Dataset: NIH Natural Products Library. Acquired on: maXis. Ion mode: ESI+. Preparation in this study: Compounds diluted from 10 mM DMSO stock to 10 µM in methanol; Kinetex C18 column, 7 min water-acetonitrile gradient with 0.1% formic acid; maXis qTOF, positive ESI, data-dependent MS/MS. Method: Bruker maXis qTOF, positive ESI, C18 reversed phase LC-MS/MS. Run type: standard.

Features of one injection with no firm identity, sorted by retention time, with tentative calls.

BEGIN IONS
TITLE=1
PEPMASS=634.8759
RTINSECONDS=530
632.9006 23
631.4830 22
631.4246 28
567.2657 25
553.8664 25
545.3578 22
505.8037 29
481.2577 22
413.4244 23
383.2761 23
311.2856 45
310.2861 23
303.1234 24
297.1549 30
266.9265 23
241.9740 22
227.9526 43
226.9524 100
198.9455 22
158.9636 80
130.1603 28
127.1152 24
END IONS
Low-mass fragments fit 130.1603 C8H20N+.

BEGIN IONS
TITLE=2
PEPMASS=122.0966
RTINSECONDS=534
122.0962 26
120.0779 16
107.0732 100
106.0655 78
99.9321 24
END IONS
Tentatively N,N-Dimethylaniline, CN(C)c1ccccc1 (C8H11N, [M+H]+). Class: Pyridines and derivatives.
Ranked candidates for C8H11N [M+H]+: N,N-Dimethylaniline, CN(C)c1ccccc1, p=0.58 | 2,4,6-Trimethylpyridine, Cc1cc(C)nc(C)c1, p=0.05 | other, p=0.37
Peak assignments: 122.0962 = precursor | 106.0655 = C7H8N+

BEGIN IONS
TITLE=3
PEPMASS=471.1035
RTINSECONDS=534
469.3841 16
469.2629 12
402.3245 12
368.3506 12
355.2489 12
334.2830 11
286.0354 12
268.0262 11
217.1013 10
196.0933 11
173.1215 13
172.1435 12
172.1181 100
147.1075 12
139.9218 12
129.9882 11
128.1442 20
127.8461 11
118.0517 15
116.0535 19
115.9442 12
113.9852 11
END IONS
Mass differences fit C8H13NO5 to 268.0262. Low-mass fragments fit 128.1442 C8H18N+.

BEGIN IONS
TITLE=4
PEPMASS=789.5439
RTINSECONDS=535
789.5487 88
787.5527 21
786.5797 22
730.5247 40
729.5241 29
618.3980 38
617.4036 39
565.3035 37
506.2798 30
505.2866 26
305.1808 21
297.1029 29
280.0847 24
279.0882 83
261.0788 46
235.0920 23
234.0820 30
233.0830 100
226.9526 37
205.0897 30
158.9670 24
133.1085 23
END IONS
Mass differences fit C2H4O2 to 729.5241.

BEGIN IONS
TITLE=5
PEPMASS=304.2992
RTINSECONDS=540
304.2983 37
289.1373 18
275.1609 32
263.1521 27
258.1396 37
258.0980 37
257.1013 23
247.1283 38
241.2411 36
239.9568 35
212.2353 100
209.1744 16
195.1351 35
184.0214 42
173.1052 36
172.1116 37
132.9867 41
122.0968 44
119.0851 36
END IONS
Ion formula probably C21H38N+. Much of the strong signal is not assigned to this ion.

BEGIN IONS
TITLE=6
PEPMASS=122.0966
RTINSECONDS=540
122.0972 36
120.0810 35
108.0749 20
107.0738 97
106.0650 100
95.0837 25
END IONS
Tentatively N,N-Dimethylaniline, CN(C)c1ccccc1 (C8H11N, [M+H]+).
Ranked candidates for C8H11N [M+H]+: N,N-Dimethylaniline, CN(C)c1ccccc1, p=0.59 | 2,4,6-Trimethylpyridine, Cc1cc(C)nc(C)c1, p=0.05 | other, p=0.36
Peak assignments: 122.0972 = precursor | 106.0650 = C7H8N+

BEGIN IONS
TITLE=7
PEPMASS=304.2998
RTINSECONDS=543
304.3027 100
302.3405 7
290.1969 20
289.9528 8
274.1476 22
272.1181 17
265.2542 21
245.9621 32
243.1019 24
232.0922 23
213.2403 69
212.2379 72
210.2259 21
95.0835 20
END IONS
Ion formula probably C21H38N+. Much of the strong signal is not assigned to this ion.

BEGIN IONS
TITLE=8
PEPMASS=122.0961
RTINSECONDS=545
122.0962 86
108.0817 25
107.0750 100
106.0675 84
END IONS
Tentatively N,N-Dimethylaniline, CN(C)c1ccccc1 (C8H11N, [M+H]+).
Ranked candidates for C8H11N [M+H]+: N,N-Dimethylaniline, CN(C)c1ccccc1, p=0.59 | 2,4,6-Trimethylpyridine, Cc1cc(C)nc(C)c1, p=0.05 | other, p=0.36
Peak assignments: 122.0962 = precursor | 108.0817 = C7H10N+

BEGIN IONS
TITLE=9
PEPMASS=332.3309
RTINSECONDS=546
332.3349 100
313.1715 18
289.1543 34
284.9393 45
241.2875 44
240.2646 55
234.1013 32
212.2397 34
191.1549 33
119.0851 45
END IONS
Ion formula probably C23H42N+.

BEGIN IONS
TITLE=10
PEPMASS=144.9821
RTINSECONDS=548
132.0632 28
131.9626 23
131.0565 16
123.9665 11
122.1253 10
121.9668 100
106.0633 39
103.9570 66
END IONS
Likely iron adduct ion: FeC3H7NO2+.

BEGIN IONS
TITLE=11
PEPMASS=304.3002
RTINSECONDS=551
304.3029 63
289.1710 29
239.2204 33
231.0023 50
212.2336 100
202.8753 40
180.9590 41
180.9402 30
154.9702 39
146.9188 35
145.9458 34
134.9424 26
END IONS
Ion formula probably C21H38N+. Much of the strong signal is not assigned to this ion.

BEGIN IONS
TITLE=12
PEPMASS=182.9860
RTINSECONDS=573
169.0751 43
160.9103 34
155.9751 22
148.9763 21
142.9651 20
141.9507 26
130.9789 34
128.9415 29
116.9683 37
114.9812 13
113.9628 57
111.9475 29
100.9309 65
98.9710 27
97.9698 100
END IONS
Reads as inorganic or metal-containing ion. A better scan would help confirm this.

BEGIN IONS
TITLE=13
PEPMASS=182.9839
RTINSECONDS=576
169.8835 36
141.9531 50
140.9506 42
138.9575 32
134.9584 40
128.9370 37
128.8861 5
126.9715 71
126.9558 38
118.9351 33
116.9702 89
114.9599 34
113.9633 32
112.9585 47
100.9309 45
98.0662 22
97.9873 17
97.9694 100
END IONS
Reads as inorganic or metal-containing ion. A better scan would help confirm this.
